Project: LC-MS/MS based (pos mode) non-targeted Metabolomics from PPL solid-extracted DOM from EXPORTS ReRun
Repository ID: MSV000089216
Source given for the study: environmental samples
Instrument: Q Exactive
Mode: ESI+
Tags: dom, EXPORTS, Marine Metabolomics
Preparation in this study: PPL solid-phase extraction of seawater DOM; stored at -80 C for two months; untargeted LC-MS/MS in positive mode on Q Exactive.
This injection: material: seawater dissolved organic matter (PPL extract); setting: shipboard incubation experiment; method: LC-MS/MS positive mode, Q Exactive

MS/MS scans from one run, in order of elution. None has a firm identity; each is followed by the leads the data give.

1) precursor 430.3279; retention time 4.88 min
>50%: m/z 74.097 [C4H12N+]; 114.092 [C6H12NO+]
15-50%: m/z 242.139 [C12H20NO4+]
<15%: m/z 57.070 [C4H9+]; 69.034; 69.070; 84.081 [C5H10N+]; 85.065; 96.081; 109.065; 115.075; 123.081; 128.071; 128.995; 137.060; 145.101; 157.100; 194.119; 206.116; 224.128 [C12H18NO3+]; 285.151; 287.129; 307.116; 325.214; 331.157; 353.157
Result: Best ion formula, uncertain: C22H44N3O5+. Another ion of the same compound would help confirm this.

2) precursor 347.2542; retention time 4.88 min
>50%: m/z 74.097 [C4H12N+]
15-50%: m/z 114.092 [C6H12NO+]; 210.112; 242.138
<15%: m/z 57.071 [C4H9+]; 69.070 [C5H9+]; 83.049 [C5H7O+]; 96.081 [C6H10N+]; 101.060 [C5H9O2+]; 114.055 [C5H8NO2+]; 129.055 [C6H9O3+]; 129.091 [C7H13O2+]; 157.101 [C12H13+]; 171.117 [C13H15+]; 173.096 [C12H13O+]; 185.097 [C13H13O+]; 199.113; 211.111; 213.128; 227.107; 227.144; 228.123; 241.121; 255.137; 274.165 [C13H24NO5+ (loss of C4H11N)]; 283.132; 301.142; 329.139
Result: Best ion formula, uncertain: C17H35N2O5+. Another ion of the same compound would help confirm this.

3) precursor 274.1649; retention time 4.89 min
>50%: m/z 96.081 [C6H10N+]; 101.060 [C5H9O2+]; 114.055 [C5H8NO2+]; 114.092 [C6H12NO+]; 129.055 [C6H9O3+]; 210.112 [C11H16NO3+ (loss of C2H8O2)]
15-50%: m/z 69.071 [C5H9+]; 86.061 [C4H8NO+]; 97.065 [C6H9O+]; 126.055 [C6H8NO2+]; 129.091 [C7H13O2+]; 146.118 [C7H16NO2+]; 182.118 [C10H16NO2+ (loss of C3H8O3)]; 192.102 [C11H14NO2+ (loss of C2H10O3)]; 214.144 [C11H20NO3+ (loss of C2H4O2)]; 228.123 [C11H18NO4+ (loss of C2H6O)]; 242.139 [C12H20NO4+ (loss of CH4O)]
<15%: m/z 59.050 [C3H7O+]; 79.055 [C6H7+]; 87.081; 98.060 [C5H8NO+]; 144.066; 154.123; 168.102 [C9H14NO2+]
Result: [M+H]+ of C13H23NO5; a weak lead is 6-[(6-methoxy-6-oxohexyl)amino]-6-oxohexanoic acid, COC(=O)CCCCCNC(=O)CCCCC(=O)O or something close to it. Class: Fatty Acyls.
Ranked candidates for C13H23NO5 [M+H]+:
- 11% COC(=O)CCCCCNC(=O)CCCC(=O)OC (in silico)
- 4% 6-[(6-methoxy-6-oxohexyl)amino]-6-oxohexanoic acid, COC(=O)CCCCCNC(=O)CCCCC(=O)O
- 85% other
